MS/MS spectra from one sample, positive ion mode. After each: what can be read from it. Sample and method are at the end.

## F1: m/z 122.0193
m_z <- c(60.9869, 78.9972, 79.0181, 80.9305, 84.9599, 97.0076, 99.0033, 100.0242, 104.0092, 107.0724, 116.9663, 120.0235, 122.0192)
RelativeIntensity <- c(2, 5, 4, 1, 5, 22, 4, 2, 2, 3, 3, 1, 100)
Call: Losses from the precursor: H2O to 104.0092. Elutes at 133 s.

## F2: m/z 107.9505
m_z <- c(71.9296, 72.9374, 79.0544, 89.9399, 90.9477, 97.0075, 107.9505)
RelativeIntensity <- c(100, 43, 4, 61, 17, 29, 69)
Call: Reads as inorganic or metal-containing ion. Elutes at 133 s.

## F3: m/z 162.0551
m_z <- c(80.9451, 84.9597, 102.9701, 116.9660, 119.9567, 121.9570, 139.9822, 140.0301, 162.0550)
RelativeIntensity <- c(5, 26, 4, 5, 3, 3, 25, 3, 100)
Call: Reads as magnesium adduct ion (MgC3H12N3OS+). Elutes at 138 s.

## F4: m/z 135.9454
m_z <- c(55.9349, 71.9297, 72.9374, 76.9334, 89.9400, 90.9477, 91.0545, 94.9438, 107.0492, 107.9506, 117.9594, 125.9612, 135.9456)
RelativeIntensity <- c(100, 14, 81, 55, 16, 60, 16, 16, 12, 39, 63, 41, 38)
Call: Reads as inorganic or metal-containing ion. Elutes at 138 s.

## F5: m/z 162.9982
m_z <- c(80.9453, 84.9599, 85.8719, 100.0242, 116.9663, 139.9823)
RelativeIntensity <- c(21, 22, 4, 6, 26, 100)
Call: Reads as inorganic or metal-containing ion. Elutes at 143 s.

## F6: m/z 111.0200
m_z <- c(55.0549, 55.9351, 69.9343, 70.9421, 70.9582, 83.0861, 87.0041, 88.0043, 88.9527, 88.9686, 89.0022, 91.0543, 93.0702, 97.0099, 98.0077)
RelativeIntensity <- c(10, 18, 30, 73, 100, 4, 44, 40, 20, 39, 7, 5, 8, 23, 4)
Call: Reads as inorganic or metal-containing ion. This scan alone may not settle the call. Elutes at 144 s.

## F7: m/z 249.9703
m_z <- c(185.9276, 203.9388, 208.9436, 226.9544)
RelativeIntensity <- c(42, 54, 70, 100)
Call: Reads as inorganic or metal-containing ion. Elutes at 145 s.

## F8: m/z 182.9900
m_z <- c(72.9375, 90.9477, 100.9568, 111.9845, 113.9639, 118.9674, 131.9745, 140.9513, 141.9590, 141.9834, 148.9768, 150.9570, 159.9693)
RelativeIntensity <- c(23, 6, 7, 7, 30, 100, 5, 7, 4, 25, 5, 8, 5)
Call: Reads as inorganic or metal-containing ion. Elutes at 155 s.

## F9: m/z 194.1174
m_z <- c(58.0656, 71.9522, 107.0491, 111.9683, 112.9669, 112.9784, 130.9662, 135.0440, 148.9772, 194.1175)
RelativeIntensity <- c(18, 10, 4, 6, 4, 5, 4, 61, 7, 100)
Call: C11H16NO2+; most likely C11H16NO2 as [M]+. No structure assigned. Elutes at 157 s.
Peak assignments: 58.0656 = C3H8N+ | 107.0491 = C7H7O+ loss of C4H9NO | 135.0440 = C8H7O2+ loss of C3H9N | 194.1175 = C11H16NO2+ (precursor)
Candidates for C11H16NO2 [M]+, with the chance of each: (4-carboxyphenyl)methyl-trimethylazanium, C[N+](C)(C)Cc1ccc(C(=O)O)cc1, p=48% | (3-carboxyphenyl)methyl-trimethylazanium, C[N+](C)(C)Cc1cccc(C(=O)O)c1, p=3% | none of these, p=49%

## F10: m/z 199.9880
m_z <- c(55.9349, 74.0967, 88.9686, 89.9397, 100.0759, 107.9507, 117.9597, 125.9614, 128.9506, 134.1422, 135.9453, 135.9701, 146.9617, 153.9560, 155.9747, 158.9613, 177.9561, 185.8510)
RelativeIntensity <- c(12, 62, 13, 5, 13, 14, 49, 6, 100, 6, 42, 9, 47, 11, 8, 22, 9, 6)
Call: Reads as inorganic or metal-containing ion. Elutes at 158 s.

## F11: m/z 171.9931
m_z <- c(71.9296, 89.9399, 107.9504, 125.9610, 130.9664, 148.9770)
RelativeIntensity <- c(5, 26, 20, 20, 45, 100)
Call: Reads as inorganic or metal-containing ion. Elutes at 159 s.

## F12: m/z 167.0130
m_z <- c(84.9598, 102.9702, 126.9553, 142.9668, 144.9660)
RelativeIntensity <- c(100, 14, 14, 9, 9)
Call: Reads as inorganic or metal-containing ion. Elutes at 159 s.

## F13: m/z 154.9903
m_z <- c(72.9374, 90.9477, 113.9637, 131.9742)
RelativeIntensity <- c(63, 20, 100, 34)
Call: Reads as inorganic or metal-containing ion. Elutes at 160 s.

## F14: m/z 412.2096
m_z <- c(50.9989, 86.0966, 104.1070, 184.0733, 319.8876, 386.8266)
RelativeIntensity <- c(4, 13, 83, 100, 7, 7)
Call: Tentatively the lipid LPC 9:1;O (C17H34NO8P, [M+H]+). Elutes at 160 s.
Peak assignments: 86.0966 = C5H12N+ | 104.1070 = C5H14NO+ | 184.0733 = C5H15NO4P+

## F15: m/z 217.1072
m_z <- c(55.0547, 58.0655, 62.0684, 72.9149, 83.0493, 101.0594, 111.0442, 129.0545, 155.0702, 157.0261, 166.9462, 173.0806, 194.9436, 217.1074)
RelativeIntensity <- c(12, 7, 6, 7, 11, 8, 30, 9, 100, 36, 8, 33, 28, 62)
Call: C10H17O5+; most likely C10H16O5 as [M+H]+. No structure assigned. Elutes at 163 s.
Peak assignments: 55.0547 = C4H7+ | 83.0493 = C5H7O+ | 101.0594 = C5H9O2+ | 111.0442 = C6H7O2+ | 129.0545 = C6H9O3+ loss of C4H8O2 | 155.0702 = C8H11O3+ loss of C2H6O2 | 173.0806 = C8H13O4+ loss of C2H4O | 217.1074 = C10H17O5+ (precursor)
Candidates, with the chance of each: Lactone G (AA-DEG), O=C1CCCCC(=O)OCCOCCO1 as [M+H]+, p=30% | bis(2-hydroxyethyl) hexanedioate, O=C(CCCCC(=O)OCCO)OCCO as [M+H-H2O]+, p=17% | none of these, p=53%

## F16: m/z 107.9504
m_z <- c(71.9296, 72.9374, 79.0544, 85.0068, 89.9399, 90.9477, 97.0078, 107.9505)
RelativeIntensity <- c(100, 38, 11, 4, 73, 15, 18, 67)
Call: Reads as inorganic or metal-containing ion. Elutes at 164 s.

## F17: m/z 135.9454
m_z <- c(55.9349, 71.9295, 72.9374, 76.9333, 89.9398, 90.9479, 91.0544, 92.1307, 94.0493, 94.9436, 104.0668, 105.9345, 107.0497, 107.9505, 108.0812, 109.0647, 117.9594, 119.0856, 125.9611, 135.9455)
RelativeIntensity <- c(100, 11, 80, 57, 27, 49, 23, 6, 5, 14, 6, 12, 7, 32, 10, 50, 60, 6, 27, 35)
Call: Reads as inorganic or metal-containing ion. Elutes at 168 s.

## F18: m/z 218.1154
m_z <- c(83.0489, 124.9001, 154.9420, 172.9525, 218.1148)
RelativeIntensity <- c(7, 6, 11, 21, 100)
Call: Ion formula C11H17NNaO2+; adduct and structure open. Another ion of the same compound would help confirm this. Elutes at 168 s.

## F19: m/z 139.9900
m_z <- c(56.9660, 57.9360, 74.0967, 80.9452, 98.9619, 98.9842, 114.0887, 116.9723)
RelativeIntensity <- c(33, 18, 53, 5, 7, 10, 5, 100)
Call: Reads as inorganic or metal-containing ion. Elutes at 171 s.

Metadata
Organism or sample type: Mus musculus
Mass spectrometer: Q Exactive
This injection: material: vagina; method: C18 reverse phase, positive ESI, Q Exactive; sex: female; extract: methanol-water (1:1)
Data set: ABX 3D Mouse Plates 17-21
Keywords: Antibiotics, mouse models
Accession: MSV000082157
